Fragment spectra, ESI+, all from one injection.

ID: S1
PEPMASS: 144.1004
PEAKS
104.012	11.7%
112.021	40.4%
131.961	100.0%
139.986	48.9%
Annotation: Best ion formula, uncertain: C7H14NO2+. Possibly formed in the source. Some main peaks are unassigned, so the spectrum may be mixed. Observed at 2.1 min.

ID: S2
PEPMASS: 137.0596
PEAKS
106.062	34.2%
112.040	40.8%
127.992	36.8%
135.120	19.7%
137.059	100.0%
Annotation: Best ion formula, uncertain: C8H9O2+. This scan alone may not settle the call. Some main peaks are unassigned, so the spectrum may be mixed. Observed at 2.2 min.

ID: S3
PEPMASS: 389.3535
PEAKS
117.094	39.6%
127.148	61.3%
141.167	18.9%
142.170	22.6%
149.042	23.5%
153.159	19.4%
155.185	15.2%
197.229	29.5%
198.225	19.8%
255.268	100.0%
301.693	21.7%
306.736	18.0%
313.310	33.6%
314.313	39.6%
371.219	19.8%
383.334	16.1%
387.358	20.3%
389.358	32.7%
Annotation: Best ion formula, uncertain: C25H45N2O+. Some main peaks are unassigned, so the spectrum may be mixed. Observed at 8.6 min.

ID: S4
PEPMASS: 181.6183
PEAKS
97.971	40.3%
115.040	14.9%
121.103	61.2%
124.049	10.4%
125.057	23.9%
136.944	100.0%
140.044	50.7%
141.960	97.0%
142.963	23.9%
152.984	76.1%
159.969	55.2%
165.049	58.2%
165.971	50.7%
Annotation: Reads as inorganic or metal-containing ion. Observed at 1.1 min.

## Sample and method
Species: Homo sapiens
MS platform: maXis
Method: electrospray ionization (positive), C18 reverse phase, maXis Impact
Material: skin swab
Extract: ethanol-water (1:1)
Clinical group: healthy
Project: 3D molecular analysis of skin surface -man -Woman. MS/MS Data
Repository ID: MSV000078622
